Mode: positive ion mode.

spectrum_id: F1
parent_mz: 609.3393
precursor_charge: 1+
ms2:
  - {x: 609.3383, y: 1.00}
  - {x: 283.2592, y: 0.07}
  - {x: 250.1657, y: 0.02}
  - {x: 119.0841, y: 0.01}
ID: Tentative composition C34H50NaO8+. A better scan would help confirm this. Eluted at 774 s.

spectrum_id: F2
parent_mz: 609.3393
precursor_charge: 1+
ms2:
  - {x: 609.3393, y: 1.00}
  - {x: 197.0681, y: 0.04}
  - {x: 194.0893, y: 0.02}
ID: Tentative composition C34H50NaO8+. A better scan would help confirm this. Eluted at 775 s.

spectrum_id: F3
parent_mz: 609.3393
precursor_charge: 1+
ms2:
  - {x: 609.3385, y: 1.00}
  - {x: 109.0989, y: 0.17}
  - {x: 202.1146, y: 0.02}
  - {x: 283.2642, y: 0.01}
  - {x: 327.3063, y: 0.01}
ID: Tentative composition C34H50NaO8+. A better scan would help confirm this. Eluted at 775 s.
Annotated peaks: 609.3385 C34H50NaO8+ precursor; 283.2642 C18H35O2+

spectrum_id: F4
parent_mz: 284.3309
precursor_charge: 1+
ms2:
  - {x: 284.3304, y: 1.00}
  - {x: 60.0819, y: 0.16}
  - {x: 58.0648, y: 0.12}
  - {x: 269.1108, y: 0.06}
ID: Tentative composition C19H42N+. Eluted at 776 s.

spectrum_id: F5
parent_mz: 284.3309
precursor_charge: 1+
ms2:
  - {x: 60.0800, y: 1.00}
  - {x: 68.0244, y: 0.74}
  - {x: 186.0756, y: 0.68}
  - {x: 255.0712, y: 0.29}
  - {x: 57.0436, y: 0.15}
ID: Composition C19H42N+; not identified further. Some main peaks are unassigned, so the spectrum may be mixed. Eluted at 776 s.

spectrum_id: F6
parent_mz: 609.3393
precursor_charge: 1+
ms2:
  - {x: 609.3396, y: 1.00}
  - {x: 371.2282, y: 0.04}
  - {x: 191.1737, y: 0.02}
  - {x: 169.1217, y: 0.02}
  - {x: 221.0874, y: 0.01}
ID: Tentative composition C34H50NaO8+. A better scan would help confirm this. Eluted at 777 s.

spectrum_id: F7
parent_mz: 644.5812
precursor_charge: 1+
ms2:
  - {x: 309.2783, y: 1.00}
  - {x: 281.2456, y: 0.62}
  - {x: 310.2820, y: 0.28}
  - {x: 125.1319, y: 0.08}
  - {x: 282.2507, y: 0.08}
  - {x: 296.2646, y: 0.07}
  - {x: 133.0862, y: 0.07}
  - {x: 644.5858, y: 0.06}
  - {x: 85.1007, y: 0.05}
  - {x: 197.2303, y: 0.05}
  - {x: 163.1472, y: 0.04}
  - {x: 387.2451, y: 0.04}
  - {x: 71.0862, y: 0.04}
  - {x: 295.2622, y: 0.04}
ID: By mass alone: 133.0862 C6H13O3+, 125.1319 C9H17+. Formula: undetermined. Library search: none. Eluted at 778 s.

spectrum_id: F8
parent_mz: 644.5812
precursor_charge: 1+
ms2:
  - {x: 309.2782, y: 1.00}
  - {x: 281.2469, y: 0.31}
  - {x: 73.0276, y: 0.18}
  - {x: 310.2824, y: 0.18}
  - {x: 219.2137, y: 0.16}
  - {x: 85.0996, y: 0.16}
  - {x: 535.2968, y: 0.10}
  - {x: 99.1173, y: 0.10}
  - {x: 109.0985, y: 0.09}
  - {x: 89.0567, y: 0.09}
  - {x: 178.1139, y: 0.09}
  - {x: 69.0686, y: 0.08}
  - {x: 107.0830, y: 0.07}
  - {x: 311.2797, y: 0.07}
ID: By mass alone: 99.1173 C7H15+, 73.0276 C3H5O2+. Candidate ion formulas, none certain: C38H78NO6+ (37% of fragment height). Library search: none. Eluted at 778 s.

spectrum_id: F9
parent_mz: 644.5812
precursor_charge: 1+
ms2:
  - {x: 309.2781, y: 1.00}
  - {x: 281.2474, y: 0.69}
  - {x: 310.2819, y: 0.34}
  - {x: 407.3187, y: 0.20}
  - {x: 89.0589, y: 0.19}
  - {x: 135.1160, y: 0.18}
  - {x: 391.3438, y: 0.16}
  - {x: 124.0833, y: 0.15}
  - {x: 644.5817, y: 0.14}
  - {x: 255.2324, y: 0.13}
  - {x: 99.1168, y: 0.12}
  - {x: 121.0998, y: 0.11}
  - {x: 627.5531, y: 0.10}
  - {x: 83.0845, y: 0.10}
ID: Losses from the precursor: NH3 to 627.5531. By mass alone: 135.1160 C10H15+, 99.1168 C7H15+, 89.0589 C4H9O2+. Often a marker: 89.0589 (polyethylene glycol unit); isomers are possible. Formula: undetermined. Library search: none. Eluted at 780 s.

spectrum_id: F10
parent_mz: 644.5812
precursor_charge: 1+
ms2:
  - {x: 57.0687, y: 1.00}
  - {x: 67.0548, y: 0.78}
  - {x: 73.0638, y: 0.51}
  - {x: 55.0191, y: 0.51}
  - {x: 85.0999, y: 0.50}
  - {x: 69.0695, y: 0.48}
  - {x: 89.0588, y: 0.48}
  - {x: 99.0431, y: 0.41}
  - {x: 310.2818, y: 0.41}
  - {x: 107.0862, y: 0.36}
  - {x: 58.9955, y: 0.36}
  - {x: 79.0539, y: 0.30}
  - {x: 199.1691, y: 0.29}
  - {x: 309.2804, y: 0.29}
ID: Tentative composition C38H78NO6+. Eluted at 780 s.
Annotated peaks: 309.2804 C20H37O2+; 199.1691 C12H23O2+; 107.0862 C8H11+; 99.0431 C5H7O2+; 79.0539 C6H7+; 73.0638 C4H9O+; 69.0695 C5H9+; 67.0548 C5H7+
Candidates for C38H74O6 [M+NH4]+, with the chance of each: 0.13 2-[2-(2-hexadecanoyloxyethoxy)ethoxy]ethyl hexadecanoate, CCCCCCCCCCCCCCCC(=O)OCCOCCOCCOC(=O)CCCCCCCCCCCCCCC; 0.87 other

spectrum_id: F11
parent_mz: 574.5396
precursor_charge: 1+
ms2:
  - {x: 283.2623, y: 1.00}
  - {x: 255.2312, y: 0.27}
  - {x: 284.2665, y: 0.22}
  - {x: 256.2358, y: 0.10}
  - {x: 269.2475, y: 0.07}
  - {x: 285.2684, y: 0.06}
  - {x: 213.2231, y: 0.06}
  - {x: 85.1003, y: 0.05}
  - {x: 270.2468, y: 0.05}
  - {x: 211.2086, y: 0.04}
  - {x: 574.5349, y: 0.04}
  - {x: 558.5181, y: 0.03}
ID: Candidate ion formulas, none certain: C34H72NO5+ (46% of fragment height). The first would be C34H68O5 as [M+NH4]+. Under C34H72NO5+: fragments: 283.2623 C18H35O2+, 269.2475 C17H33O2+, 255.2312 C16H31O2+, 85.1003 C6H13+. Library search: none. Eluted at 781 s.

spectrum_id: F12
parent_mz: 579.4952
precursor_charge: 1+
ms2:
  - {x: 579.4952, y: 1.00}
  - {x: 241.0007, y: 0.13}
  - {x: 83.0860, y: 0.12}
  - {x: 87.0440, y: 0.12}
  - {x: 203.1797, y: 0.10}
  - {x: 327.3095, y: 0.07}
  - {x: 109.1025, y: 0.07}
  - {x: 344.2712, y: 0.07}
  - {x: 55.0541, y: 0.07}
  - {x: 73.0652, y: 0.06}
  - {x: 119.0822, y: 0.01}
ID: Tentative composition C34H68NaO5+. This ion alone may not settle the call. Eluted at 781 s.
Annotated peaks: 579.4952 C34H68NaO5+ precursor; 203.1797 C15H23+; 87.0440 C4H7O2+; 83.0860 C6H11+; 73.0652 C4H9O+; 55.0541 C4H7+

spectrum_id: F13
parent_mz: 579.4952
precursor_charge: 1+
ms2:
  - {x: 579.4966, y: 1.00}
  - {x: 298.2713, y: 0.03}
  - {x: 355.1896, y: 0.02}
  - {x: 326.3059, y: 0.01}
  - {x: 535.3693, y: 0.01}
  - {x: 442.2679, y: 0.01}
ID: Tentative composition C34H68NaO5+. This ion alone may not settle the call. Eluted at 782 s.

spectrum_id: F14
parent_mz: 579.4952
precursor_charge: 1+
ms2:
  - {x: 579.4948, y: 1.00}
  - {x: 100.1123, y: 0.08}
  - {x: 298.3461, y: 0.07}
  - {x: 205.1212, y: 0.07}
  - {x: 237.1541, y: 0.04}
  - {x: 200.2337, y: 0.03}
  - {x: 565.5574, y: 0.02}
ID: Tentative composition C34H68NaO5+. This ion alone may not settle the call. Eluted at 782 s.

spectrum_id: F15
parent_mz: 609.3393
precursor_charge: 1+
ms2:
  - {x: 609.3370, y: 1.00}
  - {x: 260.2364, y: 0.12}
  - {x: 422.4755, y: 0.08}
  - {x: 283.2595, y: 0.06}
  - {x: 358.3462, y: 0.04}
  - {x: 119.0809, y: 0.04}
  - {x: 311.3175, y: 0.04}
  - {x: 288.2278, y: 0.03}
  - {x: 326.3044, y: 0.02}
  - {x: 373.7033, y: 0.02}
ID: Tentative composition C34H50NaO8+. A better scan would help confirm this. Eluted at 782 s.

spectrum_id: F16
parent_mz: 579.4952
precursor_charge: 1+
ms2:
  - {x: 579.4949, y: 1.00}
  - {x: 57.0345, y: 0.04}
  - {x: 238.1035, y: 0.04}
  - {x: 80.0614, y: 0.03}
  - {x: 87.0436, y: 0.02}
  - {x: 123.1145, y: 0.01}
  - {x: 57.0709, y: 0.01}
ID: Tentative composition C34H68NaO5+. This ion alone may not settle the call. Eluted at 783 s.

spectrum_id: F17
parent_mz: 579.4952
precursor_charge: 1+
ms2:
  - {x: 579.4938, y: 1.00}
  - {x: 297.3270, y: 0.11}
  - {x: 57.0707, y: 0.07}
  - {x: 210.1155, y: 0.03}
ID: Tentative composition C34H68NaO5+. This ion alone may not settle the call. Eluted at 783 s.

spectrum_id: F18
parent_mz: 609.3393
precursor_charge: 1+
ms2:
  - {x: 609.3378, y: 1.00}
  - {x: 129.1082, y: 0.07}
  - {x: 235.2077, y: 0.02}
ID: Tentative composition C34H50NaO8+. A better scan would help confirm this. Eluted at 783 s.

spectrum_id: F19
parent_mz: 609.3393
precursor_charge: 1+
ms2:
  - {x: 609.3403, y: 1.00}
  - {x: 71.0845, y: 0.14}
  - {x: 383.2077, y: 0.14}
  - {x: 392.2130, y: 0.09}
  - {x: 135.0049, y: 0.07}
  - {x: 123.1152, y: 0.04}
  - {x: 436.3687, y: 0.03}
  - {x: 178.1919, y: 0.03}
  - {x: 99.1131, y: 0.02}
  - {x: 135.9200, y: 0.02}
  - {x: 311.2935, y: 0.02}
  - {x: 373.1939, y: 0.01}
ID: Tentative composition C34H50NaO8+. A better scan would help confirm this. Eluted at 783 s.
Annotated peaks: 609.3403 C34H50NaO8+ precursor; 383.2077 C20H31O7+; 311.2935 C20H39O2+; 135.0049 C5H4NaO3+; 71.0845 C5H11+

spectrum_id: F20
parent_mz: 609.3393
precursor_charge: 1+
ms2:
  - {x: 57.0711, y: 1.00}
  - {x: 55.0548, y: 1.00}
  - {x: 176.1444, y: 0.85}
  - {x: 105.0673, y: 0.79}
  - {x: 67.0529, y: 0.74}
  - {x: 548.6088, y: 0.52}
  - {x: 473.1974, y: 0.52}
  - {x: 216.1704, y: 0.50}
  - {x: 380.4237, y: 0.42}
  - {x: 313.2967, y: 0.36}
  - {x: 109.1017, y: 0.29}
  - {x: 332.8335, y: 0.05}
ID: Tentative composition C34H50NaO8+. This ion alone may not settle the call. Eluted at 784 s.

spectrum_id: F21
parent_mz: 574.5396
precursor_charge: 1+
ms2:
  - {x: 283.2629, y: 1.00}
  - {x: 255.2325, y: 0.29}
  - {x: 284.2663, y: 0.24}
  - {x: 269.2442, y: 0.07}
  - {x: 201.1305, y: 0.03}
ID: Ion C34H72NO5+, likely [M+NH4]+ of C34H68O5; structure open. Eluted at 784 s.
Annotated peaks: 283.2629 C18H35O2+; 255.2325 C16H31O2+
Candidates for C34H68O5 [M+NH4]+, with the chance of each: 0.22 2-[2-(2-tetradecoxyethoxy)ethoxy]ethyl tetradecanoate, CCCCCCCCCCCCCCOCCOCCOCCOC(=O)CCCCCCCCCCCCC; 0.13 2-[2-(2-dodecoxyethoxy)ethoxy]ethyl hexadecanoate, CCCCCCCCCCCCCCCC(=O)OCCOCCOCCOCCCCCCCCCCCC; 0.09 CCCCCCCCCCCCCCCCCCCCCCCCCCCC(=O)OCCOCCOCCO (in silico); 0.56 other

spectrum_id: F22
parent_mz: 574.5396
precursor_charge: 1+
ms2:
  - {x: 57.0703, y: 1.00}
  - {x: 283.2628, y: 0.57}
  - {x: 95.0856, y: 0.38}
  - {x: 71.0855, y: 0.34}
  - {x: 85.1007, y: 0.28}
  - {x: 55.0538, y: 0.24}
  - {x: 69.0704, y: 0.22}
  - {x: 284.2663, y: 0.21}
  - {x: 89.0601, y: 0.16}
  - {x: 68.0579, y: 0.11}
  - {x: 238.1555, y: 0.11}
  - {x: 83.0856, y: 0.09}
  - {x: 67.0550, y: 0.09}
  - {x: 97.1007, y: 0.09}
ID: Ion C34H72NO5+, likely [M+NH4]+ of C34H68O5; structure open. A better scan would help confirm this. Eluted at 784 s.
Annotated peaks: 283.2628 C18H35O2+; 97.1007 C7H13+; 95.0856 C7H11+; 85.1007 C6H13+; 83.0856 C6H11+; 71.0855 C5H11+; 69.0704 C5H9+; 67.0550 C5H7+; 57.0703 C4H9+; 55.0538 C4H7+
Candidates for C34H68O5 [M+NH4]+, with the chance of each: 0.16 2-[2-(2-tetradecoxyethoxy)ethoxy]ethyl tetradecanoate, CCCCCCCCCCCCCCOCCOCCOCCOC(=O)CCCCCCCCCCCCC; 0.09 2-[2-(2-dodecoxyethoxy)ethoxy]ethyl hexadecanoate, CCCCCCCCCCCCCCCC(=O)OCCOCCOCCOCCCCCCCCCCCC; 0.07 CCCCCCCCCCCCCCCCCCCCCCCCCCCC(=O)OCCOCCOCCO (in silico); 0.68 other

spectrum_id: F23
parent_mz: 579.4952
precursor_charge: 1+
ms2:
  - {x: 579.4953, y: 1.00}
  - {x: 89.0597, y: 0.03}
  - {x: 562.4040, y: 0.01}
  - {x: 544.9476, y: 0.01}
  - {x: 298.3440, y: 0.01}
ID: Ion C34H68NaO5+, likely [M+Na]+ of C34H68O5; structure open. This ion alone may not settle the call. Eluted at 785 s.

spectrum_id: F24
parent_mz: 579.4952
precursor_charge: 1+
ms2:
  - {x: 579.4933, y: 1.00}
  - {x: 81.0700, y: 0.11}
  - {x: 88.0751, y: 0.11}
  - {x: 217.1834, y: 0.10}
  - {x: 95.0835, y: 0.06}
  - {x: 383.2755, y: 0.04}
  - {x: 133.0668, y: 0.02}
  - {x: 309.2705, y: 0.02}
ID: Tentative composition C34H68NaO5+. This ion alone may not settle the call. Eluted at 785 s.

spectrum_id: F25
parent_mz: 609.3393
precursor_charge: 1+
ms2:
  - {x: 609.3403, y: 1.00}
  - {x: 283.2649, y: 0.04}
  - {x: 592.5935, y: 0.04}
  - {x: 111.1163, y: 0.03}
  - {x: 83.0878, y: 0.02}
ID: Tentative composition C34H50NaO8+. A better scan would help confirm this. Eluted at 786 s.

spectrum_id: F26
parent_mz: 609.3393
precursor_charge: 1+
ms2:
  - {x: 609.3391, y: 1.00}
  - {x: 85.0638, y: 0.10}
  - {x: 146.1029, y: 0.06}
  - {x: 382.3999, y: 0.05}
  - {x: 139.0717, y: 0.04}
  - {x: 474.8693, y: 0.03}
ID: Tentative composition C34H50NaO8+. A better scan would help confirm this. Eluted at 786 s.

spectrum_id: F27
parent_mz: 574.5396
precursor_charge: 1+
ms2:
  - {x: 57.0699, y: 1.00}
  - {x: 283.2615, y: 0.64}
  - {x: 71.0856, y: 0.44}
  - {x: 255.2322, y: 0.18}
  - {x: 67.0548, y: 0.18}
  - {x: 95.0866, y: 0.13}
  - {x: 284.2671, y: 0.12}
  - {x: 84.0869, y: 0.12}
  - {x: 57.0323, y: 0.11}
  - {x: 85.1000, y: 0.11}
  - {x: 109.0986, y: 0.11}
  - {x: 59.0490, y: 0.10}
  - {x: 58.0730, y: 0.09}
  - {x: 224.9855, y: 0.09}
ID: Ion C34H72NO5+, likely [M+NH4]+ of C34H68O5; structure open. A better scan would help confirm this. Eluted at 787 s.
Annotated peaks: 283.2615 C18H35O2+; 255.2322 C16H31O2+; 71.0856 C5H11+; 67.0548 C5H7+; 59.0490 C3H7O+; 57.0699 C4H9+
Candidates for C34H68O5 [M+NH4]+, with the chance of each: 0.16 2-[2-(2-tetradecoxyethoxy)ethoxy]ethyl tetradecanoate, CCCCCCCCCCCCCCOCCOCCOCCOC(=O)CCCCCCCCCCCCC; 0.09 2-[2-(2-dodecoxyethoxy)ethoxy]ethyl hexadecanoate, CCCCCCCCCCCCCCCC(=O)OCCOCCOCCOCCCCCCCCCCCC; 0.07 CCCCCCCCCCCCCCCCCCCCCCCCCCCC(=O)OCCOCCOCCO (in silico); 0.68 other

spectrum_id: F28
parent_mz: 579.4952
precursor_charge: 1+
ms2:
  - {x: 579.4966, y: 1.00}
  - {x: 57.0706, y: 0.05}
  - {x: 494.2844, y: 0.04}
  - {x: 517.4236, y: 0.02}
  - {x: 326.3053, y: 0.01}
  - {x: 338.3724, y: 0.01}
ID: Ion C34H68NaO5+, likely [M+Na]+ of C34H68O5; structure open. This ion alone may not settle the call. Eluted at 787 s.
Annotated peaks: 579.4966 C34H68NaO5+ precursor; 57.0706 C4H9+

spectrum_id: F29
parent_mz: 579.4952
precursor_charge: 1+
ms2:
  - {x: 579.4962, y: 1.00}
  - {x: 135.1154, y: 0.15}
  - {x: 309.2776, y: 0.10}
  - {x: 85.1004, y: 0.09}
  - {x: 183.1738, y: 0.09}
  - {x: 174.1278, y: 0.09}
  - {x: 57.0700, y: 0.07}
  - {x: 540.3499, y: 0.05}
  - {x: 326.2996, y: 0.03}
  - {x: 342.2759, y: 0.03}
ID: Ion C34H68NaO5+, likely [M+Na]+ of C34H68O5; structure open. This ion alone may not settle the call. Eluted at 787 s.
Annotated peaks: 579.4962 C34H68NaO5+ precursor; 183.1738 C12H23O+; 85.1004 C6H13+; 57.0700 C4H9+

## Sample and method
Mass spectrometer: 6545 Q-TOF LC/MS
Run type: blank
Method: Agilent 6545 Q-TOF LC/MS
Dataset: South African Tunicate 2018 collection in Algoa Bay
